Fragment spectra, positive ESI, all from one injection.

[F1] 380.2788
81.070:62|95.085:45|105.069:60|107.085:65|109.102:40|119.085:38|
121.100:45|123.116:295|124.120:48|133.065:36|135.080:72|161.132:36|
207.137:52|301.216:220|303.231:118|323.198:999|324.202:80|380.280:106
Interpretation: Ion formula probably C22H38NO4+. Much of the strong signal is not assigned to this ion. Retention 12.2 min.

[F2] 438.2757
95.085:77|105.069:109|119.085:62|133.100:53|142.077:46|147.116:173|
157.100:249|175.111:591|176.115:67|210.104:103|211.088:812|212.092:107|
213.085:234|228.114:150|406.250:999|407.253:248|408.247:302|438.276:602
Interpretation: Likely formula C25H40ClNO3 ([M+H]+, ion C25H41ClNO3+). Class: Prenol lipids. Estimated probability 0.81. Retention 12.2 min.
Peaks: 95.085: C7H11+; 105.069: C8H9+; 119.085: C9H11+; 133.100: C10H13+; 147.116: C11H15+; 157.100: C12H13+; 175.111: C12H15O+; 210.104: C12H17ClN+; 211.088: C12H16ClO+; 228.114: C12H19ClNO+; 406.250: C24H37ClNO2+ (loss of CH4O); 438.276: C25H41ClNO3+ (precursor)

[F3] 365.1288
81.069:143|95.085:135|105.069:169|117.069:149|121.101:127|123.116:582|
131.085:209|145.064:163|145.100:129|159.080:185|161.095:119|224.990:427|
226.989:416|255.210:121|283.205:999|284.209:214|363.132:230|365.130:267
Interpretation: Low-mass fragments fit 145.100 C11H13+, 131.085 C10H11+, 123.116 C9H15+, 121.101 C9H13+, 117.069 C9H9+, 105.069 C8H9+, 95.085 C7H11+, 81.069 C6H9+. Formula: undetermined. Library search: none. Retention 11.9 min.

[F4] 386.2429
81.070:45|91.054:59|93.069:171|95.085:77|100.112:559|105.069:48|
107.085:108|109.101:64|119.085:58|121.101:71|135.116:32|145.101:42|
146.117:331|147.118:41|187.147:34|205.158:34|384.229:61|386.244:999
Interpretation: Low-mass fragments fit 145.101 C11H13+, 135.116 C10H15+, 121.101 C9H13+, 119.085 C9H11+, 109.101 C8H13+, 107.085 C8H11+, 105.069 C8H9+, 100.112 C6H14N+, 95.085 C7H11+, 93.069 C7H9+, 91.054 C7H7+, 81.070 C6H9+. Candidate ion formulas, none certain: C22H32N3O3+ (score 0.45, explains 89%). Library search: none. Retention 13.0 min.

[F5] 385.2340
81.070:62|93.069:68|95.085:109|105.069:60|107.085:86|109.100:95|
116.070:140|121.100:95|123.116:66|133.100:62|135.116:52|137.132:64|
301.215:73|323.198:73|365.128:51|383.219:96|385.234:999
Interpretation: Ion formula probably C22H34NaO4+. Estimated probability 0.79. Retention 12.0 min.
Peaks: 81.070: C6H9+; 93.069: C7H9+; 95.085: C7H11+; 105.069: C8H9+; 107.085: C8H11+; 109.100: C8H13+; 121.100: C9H13+; 123.116: C9H15+; 135.116: C10H15+; 137.132: C10H17+; 301.215: C20H29O2+ (loss of C2H5NaO2); 385.234: C22H34NaO4+ (precursor)

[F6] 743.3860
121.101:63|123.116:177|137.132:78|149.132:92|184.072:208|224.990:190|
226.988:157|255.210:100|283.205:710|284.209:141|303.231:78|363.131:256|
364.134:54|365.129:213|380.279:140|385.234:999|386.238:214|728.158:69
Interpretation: Low-mass fragments fit 149.132 C11H17+, 137.132 C10H17+, 123.116 C9H15+, 121.101 C9H13+. Formula: undetermined. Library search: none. Retention 12.9 min.

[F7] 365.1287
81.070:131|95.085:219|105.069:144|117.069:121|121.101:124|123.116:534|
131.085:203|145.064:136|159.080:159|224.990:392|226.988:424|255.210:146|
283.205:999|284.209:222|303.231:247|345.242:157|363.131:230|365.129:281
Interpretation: Low-mass fragments fit 131.085 C10H11+, 123.116 C9H15+, 121.101 C9H13+, 117.069 C9H9+, 105.069 C8H9+, 95.085 C7H11+, 81.070 C6H9+. Formula: undetermined. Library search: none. Retention 12.9 min.

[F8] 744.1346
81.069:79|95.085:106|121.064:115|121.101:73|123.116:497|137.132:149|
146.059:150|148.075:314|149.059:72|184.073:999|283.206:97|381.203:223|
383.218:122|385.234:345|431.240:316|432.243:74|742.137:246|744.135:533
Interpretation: Low-mass fragments fit 137.132 C10H17+, 123.116 C9H15+, 121.101 C9H13+, 95.085 C7H11+, 81.069 C6H9+. Formula: undetermined. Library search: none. Retention 12.0 min.

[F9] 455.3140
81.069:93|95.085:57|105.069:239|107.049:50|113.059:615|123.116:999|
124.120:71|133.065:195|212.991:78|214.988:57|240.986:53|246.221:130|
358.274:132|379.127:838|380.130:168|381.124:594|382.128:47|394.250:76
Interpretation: Ion formula probably C29H43O4+. Estimated probability 0.63. Retention 13.4 min.
Peaks: 81.069: C6H9+; 95.085: C7H11+; 105.069: C8H9+; 107.049: C7H7O+; 113.059: C6H9O2+; 123.116: C9H15+; 133.065: C9H9O+

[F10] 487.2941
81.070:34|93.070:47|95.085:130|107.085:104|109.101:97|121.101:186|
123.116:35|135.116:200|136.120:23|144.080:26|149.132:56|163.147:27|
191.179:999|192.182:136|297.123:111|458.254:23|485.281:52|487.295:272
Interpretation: Low-mass fragments fit 149.132 C11H17+, 135.116 C10H15+, 121.101 C9H13+, 109.101 C8H13+, 107.085 C8H11+, 95.085 C7H11+. Candidate ion formulas, none certain: C31H39N2O3+ (score 0.29, explains 83%). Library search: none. Retention 12.5 min.

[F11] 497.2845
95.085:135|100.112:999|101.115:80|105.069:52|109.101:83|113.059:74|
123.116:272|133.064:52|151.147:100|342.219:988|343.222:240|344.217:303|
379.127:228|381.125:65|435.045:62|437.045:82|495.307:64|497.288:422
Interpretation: Low-mass fragments fit 151.147 C11H19+, 123.116 C9H15+, 109.101 C8H13+, 105.069 C8H9+, 100.112 C6H14N+, 95.085 C7H11+. Candidate ion formulas, none certain: C25H41N2O8+ (score 0.21, explains 68%). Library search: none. Retention 13.4 min.

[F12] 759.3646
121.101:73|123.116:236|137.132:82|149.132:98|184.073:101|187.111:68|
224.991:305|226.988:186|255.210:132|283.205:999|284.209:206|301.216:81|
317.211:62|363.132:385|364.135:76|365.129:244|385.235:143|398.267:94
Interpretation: Low-mass fragments fit 149.132 C11H17+, 137.132 C10H17+, 123.116 C9H15+, 121.101 C9H13+. Formula: undetermined. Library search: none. Retention 12.8 min.

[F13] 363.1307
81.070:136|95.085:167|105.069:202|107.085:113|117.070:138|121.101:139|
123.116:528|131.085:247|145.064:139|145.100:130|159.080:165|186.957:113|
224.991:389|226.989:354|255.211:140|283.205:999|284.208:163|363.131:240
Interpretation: Low-mass fragments fit 145.100 C11H13+, 131.085 C10H11+, 123.116 C9H15+, 121.101 C9H13+, 117.070 C9H9+, 107.085 C8H11+, 105.069 C8H9+, 95.085 C7H11+, 81.070 C6H9+. Candidate ion formulas, none certain: C20H28BrO+ (score 0.12, explains 85%). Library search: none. Retention 11.9 min.

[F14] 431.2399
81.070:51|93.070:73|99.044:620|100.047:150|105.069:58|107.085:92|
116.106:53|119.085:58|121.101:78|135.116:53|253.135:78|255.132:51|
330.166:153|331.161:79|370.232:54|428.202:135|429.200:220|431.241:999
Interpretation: Low-mass fragments fit 135.116 C10H15+, 121.101 C9H13+, 119.085 C9H11+, 107.085 C8H11+, 105.069 C8H9+, 99.044 C5H7O2+, 93.070 C7H9+, 81.070 C6H9+. Formula: undetermined. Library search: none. Retention 11.8 min.

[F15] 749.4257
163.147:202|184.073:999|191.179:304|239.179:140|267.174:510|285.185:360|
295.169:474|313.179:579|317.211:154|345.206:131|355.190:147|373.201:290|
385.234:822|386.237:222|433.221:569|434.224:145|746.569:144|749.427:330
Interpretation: Low-mass fragments fit 163.147 C12H19+. Formula: undetermined. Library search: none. Retention 12.5 min.

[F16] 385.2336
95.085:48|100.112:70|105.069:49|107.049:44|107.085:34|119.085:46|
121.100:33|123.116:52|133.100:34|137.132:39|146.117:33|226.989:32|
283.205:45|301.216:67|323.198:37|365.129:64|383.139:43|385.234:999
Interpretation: Likely formula C22H34O4 ([M+Na]+, ion C22H34NaO4+). Estimated probability 0.95. Retention 12.9 min.
Peaks: 95.085: C7H11+; 105.069: C8H9+; 107.049: C7H7O+; 107.085: C8H11+; 119.085: C9H11+; 121.100: C9H13+; 123.116: C9H15+; 133.100: C10H13+; 137.132: C10H17+; 283.205: C20H27O+; 301.216: C20H29O2+ (loss of C2H5NaO2); 385.234: C22H34NaO4+ (precursor)

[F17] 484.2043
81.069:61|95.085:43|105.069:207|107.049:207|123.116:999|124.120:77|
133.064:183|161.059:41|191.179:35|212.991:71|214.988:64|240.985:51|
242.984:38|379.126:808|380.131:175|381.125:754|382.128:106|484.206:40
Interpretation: Low-mass fragments fit 123.116 C9H15+, 107.049 C7H7O+, 105.069 C8H9+, 81.069 C6H9+. Formula: undetermined. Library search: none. Retention 13.2 min.

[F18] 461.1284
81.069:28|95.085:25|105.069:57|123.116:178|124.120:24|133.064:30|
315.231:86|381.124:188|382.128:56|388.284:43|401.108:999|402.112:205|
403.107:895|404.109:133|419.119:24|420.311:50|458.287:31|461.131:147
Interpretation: Precursor loses C2H4O2 to 401.108. Low-mass fragments fit 123.116 C9H15+, 105.069 C8H9+. Formula: undetermined. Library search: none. Retention 13.2 min.

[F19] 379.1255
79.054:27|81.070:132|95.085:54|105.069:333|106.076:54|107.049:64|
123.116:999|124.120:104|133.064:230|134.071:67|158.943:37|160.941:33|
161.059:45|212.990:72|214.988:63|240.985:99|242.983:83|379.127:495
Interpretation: Low-mass fragments fit 123.116 C9H15+, 107.049 C7H7O+, 105.069 C8H9+, 95.085 C7H11+, 81.070 C6H9+. Candidate ion formulas, none certain: C20H28BrO2+ (score 0.11, explains 75%). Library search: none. Retention 13.3 min.

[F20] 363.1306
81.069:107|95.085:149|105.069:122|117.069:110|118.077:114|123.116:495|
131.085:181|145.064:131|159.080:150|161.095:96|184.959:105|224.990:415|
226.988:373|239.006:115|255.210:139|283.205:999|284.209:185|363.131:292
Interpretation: Ion formula probably C20H28BrO+. Another ion of the same compound would help confirm this. Estimated probability 0.74. Retention 12.7 min.
Peaks: 81.069: C6H9+; 95.085: C7H11+; 105.069: C8H9+; 117.069: C9H9+; 118.077: C9H10+•; 123.116: C9H15+; 131.085: C10H11+; 145.064: C10H9O+; 159.080: C11H11O+; 161.095: C11H13O+; 184.959: C7H6BrO+; 224.990: C10H10BrO+; 239.006: C11H12BrO+; 255.210: C19H27+; 283.205: C20H27O+ (loss of HBr); 363.131: C20H28BrO+ (precursor)

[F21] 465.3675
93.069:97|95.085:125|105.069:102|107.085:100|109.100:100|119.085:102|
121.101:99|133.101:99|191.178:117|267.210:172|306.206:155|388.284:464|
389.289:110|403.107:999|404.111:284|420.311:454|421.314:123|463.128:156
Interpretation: Precursor loses C2H7N to 420.311. Low-mass fragments fit 133.101 C10H13+, 121.101 C9H13+, 119.085 C9H11+, 109.100 C8H13+, 107.085 C8H11+, 105.069 C8H9+, 95.085 C7H11+, 93.069 C7H9+. Formula: undetermined. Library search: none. Retention 13.2 min.

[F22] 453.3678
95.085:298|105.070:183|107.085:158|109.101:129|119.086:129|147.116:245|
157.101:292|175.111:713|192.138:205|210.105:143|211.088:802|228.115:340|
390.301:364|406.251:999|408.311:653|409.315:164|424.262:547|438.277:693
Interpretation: Precursor loses C2H7N to 408.311. Low-mass fragments fit 157.101 C12H13+, 147.116 C11H15+, 119.086 C9H11+, 109.101 C8H13+, 107.085 C8H11+, 105.070 C8H9+, 95.085 C7H11+. Formula: undetermined. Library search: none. Retention 12.2 min.

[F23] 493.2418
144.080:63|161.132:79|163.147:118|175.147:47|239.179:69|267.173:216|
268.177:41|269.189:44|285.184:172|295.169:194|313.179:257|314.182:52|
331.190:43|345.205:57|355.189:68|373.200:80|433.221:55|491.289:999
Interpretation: Likely formula C26H36O9 ([M+H]+, ion C26H37O9+). Retention 12.2 min.

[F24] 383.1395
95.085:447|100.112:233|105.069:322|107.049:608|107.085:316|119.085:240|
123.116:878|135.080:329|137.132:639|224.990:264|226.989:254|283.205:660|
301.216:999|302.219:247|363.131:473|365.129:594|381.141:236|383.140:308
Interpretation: Precursor loses H2O to 365.129. Low-mass fragments fit 137.132 C10H17+, 123.116 C9H15+, 119.085 C9H11+, 107.085 C8H11+, 105.069 C8H9+, 100.112 C6H14N+, 95.085 C7H11+. Formula: undetermined. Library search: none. Retention 12.8 min.

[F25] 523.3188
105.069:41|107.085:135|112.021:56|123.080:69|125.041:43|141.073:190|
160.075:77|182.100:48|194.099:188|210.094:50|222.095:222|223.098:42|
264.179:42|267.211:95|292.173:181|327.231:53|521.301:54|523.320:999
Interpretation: Low-mass fragments fit 107.085 C8H11+, 105.069 C8H9+. Candidate ion formulas, none certain: C28H47N2O5S+ (score 0.44, explains 100%). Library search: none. Retention 12.8 min.

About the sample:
Source: Dendrilla (sponge)
Study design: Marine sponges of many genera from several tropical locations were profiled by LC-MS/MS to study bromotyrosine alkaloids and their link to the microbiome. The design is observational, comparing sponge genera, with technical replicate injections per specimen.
This injection: extract: dichloromethane-methanol (1:1); material: frozen sponge tissue; method: C18 reversed phase, positive ESI, Bruker ImpactII Qq-TOF; setting: Solomon Islands
Title: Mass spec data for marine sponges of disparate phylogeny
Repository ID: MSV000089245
